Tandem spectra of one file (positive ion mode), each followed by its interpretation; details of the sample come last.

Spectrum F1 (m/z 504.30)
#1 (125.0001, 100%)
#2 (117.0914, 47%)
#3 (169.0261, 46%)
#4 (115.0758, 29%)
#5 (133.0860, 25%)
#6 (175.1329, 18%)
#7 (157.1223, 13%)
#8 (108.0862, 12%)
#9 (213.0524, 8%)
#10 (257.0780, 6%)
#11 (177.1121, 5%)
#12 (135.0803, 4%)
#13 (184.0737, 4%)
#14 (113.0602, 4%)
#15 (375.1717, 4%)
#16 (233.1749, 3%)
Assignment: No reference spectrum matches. Formula: undetermined. Fragments with one fitting formula: 117.0914 C6H13O2+, 115.0758 C6H11O2+. Retention time: 26.0 min.

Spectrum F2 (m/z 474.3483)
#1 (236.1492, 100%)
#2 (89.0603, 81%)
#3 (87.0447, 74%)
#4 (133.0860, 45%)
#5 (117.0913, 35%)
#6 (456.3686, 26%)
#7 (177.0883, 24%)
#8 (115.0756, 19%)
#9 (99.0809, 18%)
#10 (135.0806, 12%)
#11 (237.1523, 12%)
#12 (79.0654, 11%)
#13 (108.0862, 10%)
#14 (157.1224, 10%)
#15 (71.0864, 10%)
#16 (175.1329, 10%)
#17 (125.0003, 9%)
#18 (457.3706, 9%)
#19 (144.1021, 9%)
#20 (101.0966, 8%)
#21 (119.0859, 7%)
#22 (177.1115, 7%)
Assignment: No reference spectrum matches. Formula: undetermined. Fragments with one fitting formula: 135.0806 C9H11O+, 119.0859 C9H11+, 117.0913 C6H13O2+, 115.0756 C6H11O2+, 101.0966 C6H13O+, 99.0809 C6H11O+, 89.0603 C4H9O2+, 87.0447 C4H7O2+, 71.0864 C5H11+. Often a marker: 89.0603 (polyethylene glycol unit); isomers are possible. Retention time: 26.0 min.

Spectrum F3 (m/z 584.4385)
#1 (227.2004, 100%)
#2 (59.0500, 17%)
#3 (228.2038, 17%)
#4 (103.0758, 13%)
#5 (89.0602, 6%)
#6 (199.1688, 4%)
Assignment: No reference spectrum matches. Formula: undetermined. Fragments with one fitting formula: 103.0758 C5H11O2+, 89.0602 C4H9O2+, 59.0500 C3H7O+. Retention time: 26.0 min.

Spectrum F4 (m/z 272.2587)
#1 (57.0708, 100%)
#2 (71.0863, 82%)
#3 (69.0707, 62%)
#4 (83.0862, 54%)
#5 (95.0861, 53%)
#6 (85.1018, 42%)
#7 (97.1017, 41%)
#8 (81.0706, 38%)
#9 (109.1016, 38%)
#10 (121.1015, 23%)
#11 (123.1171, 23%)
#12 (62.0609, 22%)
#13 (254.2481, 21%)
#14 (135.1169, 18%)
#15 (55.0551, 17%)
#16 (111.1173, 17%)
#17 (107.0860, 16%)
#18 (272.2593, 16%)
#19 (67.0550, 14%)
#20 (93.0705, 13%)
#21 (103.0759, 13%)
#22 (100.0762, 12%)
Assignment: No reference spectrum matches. Formula: undetermined. Fragments with one fitting formula: 111.1173 C8H15+, 103.0759 C5H11O2+, 100.0762 C5H10NO+, 97.1017 C7H13+, 85.1018 C6H13+, 83.0862 C6H11+, 71.0863 C5H11+, 69.0707 C5H9+, 67.0550 C5H7+, 62.0609 C2H8NO+. Retention time: 25.9 min.

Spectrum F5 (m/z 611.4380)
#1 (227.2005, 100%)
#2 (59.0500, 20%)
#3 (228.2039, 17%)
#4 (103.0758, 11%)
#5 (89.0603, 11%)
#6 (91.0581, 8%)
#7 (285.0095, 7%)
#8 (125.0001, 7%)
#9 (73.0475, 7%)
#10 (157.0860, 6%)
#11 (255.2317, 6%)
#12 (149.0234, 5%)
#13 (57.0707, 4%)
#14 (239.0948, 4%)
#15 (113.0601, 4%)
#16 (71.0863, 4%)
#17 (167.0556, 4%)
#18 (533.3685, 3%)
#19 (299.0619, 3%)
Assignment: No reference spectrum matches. Formula: undetermined. Fragments with one fitting formula: 103.0758 C5H11O2+, 89.0603 C4H9O2+, 59.0500 C3H7O+. Retention time: 26.0 min.

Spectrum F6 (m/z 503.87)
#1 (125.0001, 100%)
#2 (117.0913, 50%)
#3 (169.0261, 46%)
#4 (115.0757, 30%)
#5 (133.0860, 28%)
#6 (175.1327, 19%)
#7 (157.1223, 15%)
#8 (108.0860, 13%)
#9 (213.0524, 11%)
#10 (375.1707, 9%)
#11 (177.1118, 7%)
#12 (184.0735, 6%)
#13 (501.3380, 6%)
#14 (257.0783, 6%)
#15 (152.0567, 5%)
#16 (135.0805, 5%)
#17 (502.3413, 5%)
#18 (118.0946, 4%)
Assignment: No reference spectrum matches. Formula: undetermined. Fragments with one fitting formula: 117.0913 C6H13O2+, 115.0757 C6H11O2+. Retention time: 26.0 min.

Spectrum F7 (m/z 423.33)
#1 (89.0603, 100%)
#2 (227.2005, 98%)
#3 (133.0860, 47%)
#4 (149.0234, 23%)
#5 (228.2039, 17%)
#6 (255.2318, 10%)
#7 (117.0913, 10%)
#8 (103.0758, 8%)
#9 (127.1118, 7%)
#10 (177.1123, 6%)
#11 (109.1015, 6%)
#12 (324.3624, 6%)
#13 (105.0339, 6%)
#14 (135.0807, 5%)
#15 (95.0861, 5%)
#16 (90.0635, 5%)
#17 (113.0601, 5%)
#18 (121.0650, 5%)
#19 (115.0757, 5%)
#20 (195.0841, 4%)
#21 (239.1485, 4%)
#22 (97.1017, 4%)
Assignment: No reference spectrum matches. Formula: undetermined. Fragments with one fitting formula: 135.0807 C9H11O+, 117.0913 C6H13O2+, 109.1015 C8H13+, 103.0758 C5H11O2+, 95.0861 C7H11+, 89.0603 C4H9O2+. Often a marker: 89.0603 (polyethylene glycol unit); isomers are possible. Retention time: 25.9 min.

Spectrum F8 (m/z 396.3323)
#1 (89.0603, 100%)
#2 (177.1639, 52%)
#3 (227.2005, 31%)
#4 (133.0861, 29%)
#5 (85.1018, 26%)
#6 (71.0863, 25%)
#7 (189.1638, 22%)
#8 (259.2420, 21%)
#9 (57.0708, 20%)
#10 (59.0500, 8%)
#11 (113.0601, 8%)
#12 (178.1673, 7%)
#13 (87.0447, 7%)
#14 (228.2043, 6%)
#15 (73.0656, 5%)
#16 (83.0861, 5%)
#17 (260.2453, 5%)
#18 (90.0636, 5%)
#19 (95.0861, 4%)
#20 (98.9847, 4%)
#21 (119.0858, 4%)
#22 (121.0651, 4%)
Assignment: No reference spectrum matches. Formula: undetermined. Fragments with one fitting formula: 113.0601 C6H9O2+, 89.0603 C4H9O2+, 87.0447 C4H7O2+, 85.1018 C6H13+, 83.0861 C6H11+, 73.0656 C4H9O+, 71.0863 C5H11+. Often a marker: 89.0603 (polyethylene glycol unit); isomers are possible. Retention time: 26.0 min.

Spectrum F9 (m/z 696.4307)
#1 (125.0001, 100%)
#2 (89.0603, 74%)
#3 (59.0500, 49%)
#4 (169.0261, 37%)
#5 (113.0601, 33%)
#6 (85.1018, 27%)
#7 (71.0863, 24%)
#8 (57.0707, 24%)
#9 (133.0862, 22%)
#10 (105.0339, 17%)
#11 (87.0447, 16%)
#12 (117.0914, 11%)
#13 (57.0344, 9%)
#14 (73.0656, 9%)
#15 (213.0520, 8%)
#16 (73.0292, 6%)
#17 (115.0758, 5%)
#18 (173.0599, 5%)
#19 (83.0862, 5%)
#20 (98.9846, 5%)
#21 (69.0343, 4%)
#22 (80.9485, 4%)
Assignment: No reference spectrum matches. Formula: undetermined. Fragments with one fitting formula: 117.0914 C6H13O2+, 115.0758 C6H11O2+, 113.0601 C6H9O2+, 89.0603 C4H9O2+, 87.0447 C4H7O2+, 85.1018 C6H13+, 73.0656 C4H9O+, 73.0292 C3H5O2+, 71.0863 C5H11+, 59.0500 C3H7O+. Often a marker: 89.0603 (polyethylene glycol unit); isomers are possible. Retention time: 25.9 min.

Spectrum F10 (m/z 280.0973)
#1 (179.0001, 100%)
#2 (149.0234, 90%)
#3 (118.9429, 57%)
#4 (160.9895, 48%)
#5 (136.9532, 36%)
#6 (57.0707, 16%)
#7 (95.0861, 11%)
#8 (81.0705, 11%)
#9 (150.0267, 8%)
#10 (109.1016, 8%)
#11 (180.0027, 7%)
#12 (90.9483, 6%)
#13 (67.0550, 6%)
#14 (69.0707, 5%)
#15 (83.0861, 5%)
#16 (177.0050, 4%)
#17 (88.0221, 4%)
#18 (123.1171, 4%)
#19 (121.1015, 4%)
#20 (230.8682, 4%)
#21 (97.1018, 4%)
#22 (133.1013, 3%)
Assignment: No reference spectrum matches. Formula: undetermined. Fragments with one fitting formula: 95.0861 C7H11+, 81.0705 C6H9+, 69.0707 C5H9+, 67.0550 C5H7+. Retention time: 26.0 min.

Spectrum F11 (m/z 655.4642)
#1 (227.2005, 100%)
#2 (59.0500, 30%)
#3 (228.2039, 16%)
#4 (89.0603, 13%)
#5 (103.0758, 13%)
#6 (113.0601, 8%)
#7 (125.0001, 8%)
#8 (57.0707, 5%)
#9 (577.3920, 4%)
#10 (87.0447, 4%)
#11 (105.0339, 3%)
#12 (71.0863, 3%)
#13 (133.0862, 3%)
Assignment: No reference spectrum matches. Formula: undetermined. Fragments with one fitting formula: 113.0601 C6H9O2+, 103.0758 C5H11O2+, 89.0603 C4H9O2+, 59.0500 C3H7O+. Retention time: 26.0 min.

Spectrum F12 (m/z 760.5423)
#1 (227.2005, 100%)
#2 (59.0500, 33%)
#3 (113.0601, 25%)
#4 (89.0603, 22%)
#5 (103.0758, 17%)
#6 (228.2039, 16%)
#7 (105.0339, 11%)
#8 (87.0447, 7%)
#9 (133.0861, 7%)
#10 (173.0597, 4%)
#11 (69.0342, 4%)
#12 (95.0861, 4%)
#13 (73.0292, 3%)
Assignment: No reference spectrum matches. Formula: undetermined. Fragments with one fitting formula: 113.0601 C6H9O2+, 103.0758 C5H11O2+, 89.0603 C4H9O2+, 87.0447 C4H7O2+, 59.0500 C3H7O+. Often a marker: 89.0603 (polyethylene glycol unit); isomers are possible. Retention time: 25.9 min.

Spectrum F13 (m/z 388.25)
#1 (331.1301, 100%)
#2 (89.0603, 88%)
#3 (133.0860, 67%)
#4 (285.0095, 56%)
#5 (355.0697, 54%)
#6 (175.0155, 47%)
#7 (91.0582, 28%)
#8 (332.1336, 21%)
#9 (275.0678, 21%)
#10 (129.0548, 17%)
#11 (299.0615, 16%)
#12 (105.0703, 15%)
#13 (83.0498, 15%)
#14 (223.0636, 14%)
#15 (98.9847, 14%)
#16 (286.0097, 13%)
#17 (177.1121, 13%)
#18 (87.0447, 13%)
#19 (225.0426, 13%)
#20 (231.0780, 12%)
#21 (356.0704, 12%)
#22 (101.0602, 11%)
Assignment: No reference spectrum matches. Formula: undetermined. Fragments with one fitting formula: 129.0548 C6H9O3+, 105.0703 C8H9+, 101.0602 C5H9O2+, 89.0603 C4H9O2+, 87.0447 C4H7O2+, 83.0498 C5H7O+. Often a marker: 89.0603 (polyethylene glycol unit); isomers are possible. Retention time: 25.9 min.

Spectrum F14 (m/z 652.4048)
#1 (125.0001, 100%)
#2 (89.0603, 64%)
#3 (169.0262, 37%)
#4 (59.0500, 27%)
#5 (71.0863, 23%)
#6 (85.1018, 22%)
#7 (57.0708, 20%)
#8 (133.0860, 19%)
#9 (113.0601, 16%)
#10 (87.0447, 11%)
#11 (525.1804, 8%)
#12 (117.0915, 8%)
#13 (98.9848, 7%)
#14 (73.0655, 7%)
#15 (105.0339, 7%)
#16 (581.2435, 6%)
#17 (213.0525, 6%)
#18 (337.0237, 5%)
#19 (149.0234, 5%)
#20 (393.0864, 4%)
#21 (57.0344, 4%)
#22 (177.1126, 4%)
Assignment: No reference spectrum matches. Formula: undetermined. Fragments with one fitting formula: 117.0915 C6H13O2+, 113.0601 C6H9O2+, 89.0603 C4H9O2+, 87.0447 C4H7O2+, 85.1018 C6H13+, 73.0655 C4H9O+, 71.0863 C5H11+, 59.0500 C3H7O+. Often a marker: 89.0603 (polyethylene glycol unit); isomers are possible. Retention time: 26.0 min.

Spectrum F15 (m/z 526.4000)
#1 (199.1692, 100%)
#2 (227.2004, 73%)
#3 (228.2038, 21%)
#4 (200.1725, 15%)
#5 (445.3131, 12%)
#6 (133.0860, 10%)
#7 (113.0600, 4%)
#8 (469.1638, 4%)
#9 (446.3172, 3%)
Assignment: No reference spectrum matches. Formula: undetermined. Retention time: 25.9 min.

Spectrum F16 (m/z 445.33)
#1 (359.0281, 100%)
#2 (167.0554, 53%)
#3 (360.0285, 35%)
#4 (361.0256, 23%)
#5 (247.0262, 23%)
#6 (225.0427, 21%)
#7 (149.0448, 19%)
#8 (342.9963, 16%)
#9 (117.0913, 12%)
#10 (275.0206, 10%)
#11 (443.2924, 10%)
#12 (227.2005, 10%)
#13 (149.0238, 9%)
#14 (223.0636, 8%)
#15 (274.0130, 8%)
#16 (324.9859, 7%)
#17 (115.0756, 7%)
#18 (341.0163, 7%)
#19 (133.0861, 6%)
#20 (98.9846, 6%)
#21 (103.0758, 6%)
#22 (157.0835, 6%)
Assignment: Reads as siloxane background ion. Confidence 0.95. Retention time: 25.9 min.

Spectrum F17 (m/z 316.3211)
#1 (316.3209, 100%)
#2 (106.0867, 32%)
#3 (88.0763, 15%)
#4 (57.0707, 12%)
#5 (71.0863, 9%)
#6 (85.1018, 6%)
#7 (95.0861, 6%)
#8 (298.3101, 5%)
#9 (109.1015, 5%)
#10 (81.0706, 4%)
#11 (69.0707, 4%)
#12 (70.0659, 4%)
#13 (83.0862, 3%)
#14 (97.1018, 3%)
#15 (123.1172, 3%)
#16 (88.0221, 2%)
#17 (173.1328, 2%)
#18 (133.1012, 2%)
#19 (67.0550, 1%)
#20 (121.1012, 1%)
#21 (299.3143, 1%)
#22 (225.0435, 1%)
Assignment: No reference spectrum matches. Formula: undetermined. Fragments with one fitting formula: 109.1015 C8H13+, 106.0867 C4H12NO2+, 97.1018 C7H13+, 95.0861 C7H11+, 88.0763 C4H10NO+, 85.1018 C6H13+, 83.0862 C6H11+, 81.0706 C6H9+, 71.0863 C5H11+, 70.0659 C4H8N+, 69.0707 C5H9+. Retention time: 26.0 min.

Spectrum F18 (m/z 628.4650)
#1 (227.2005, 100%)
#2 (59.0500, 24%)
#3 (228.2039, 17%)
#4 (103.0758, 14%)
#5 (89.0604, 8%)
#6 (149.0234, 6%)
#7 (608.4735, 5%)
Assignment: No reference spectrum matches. Formula: undetermined. Fragments with one fitting formula: 103.0758 C5H11O2+, 89.0604 C4H9O2+, 59.0500 C3H7O+. Retention time: 26.0 min.

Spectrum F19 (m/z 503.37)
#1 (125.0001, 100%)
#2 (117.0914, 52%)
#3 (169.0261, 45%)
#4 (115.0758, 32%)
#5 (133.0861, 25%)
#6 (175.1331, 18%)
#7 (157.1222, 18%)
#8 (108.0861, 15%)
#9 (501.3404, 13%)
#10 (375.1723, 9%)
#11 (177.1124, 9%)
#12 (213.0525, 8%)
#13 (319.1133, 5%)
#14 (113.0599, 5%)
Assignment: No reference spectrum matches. Formula: undetermined. Fragments with one fitting formula: 117.0914 C6H13O2+, 115.0758 C6H11O2+. Retention time: 26.0 min.

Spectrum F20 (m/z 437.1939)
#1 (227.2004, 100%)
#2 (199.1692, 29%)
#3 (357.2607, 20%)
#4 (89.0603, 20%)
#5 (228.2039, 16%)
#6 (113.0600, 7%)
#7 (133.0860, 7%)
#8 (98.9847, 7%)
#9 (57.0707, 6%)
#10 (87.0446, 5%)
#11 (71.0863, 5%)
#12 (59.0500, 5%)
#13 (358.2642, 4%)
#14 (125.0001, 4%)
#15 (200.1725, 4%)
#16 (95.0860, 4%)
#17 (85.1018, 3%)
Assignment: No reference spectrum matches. Formula: undetermined. Fragments with one fitting formula: 113.0600 C6H9O2+, 89.0603 C4H9O2+, 87.0446 C4H7O2+, 71.0863 C5H11+, 59.0500 C3H7O+, 57.0707 C4H9+. Often a marker: 89.0603 (polyethylene glycol unit); isomers are possible. Retention time: 25.9 min.

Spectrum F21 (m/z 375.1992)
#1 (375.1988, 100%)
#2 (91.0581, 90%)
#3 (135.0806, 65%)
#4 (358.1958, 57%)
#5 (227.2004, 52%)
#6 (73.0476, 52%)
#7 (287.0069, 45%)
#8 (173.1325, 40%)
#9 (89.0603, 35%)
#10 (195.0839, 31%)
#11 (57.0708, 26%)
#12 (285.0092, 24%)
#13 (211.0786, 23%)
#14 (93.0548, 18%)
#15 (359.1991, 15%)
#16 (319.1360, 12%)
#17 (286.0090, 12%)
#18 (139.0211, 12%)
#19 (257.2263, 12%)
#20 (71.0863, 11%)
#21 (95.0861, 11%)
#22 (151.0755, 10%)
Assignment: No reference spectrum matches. Formula: undetermined. Fragments with one fitting formula: 95.0861 C7H11+, 93.0548 C3H9O3+, 89.0603 C4H9O2+, 71.0863 C5H11+. Often a marker: 89.0603 (polyethylene glycol unit); isomers are possible. Retention time: 26.0 min.

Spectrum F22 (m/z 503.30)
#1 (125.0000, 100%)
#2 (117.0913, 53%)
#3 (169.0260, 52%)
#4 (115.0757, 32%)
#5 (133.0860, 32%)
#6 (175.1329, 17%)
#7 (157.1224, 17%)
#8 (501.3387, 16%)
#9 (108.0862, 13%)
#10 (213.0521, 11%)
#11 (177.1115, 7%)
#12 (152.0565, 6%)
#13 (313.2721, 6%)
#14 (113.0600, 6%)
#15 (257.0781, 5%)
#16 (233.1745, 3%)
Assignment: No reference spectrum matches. Formula: undetermined. Fragments with one fitting formula: 117.0913 C6H13O2+, 115.0757 C6H11O2+, 113.0600 C6H9O2+. Retention time: 26.0 min.

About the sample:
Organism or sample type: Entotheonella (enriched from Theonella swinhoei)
Acquired on: Q Exactive
Preparation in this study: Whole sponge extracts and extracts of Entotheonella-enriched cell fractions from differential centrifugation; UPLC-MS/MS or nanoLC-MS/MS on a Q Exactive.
Study design: Extracts of the marine sponge Theonella swinhoei (yellow chemotype) were compared with extracts of Entotheonella-enriched cell fractions obtained by differential centrifugation. The aim was to show which sponge natural products are associated with the Entotheonella symbiont.
Data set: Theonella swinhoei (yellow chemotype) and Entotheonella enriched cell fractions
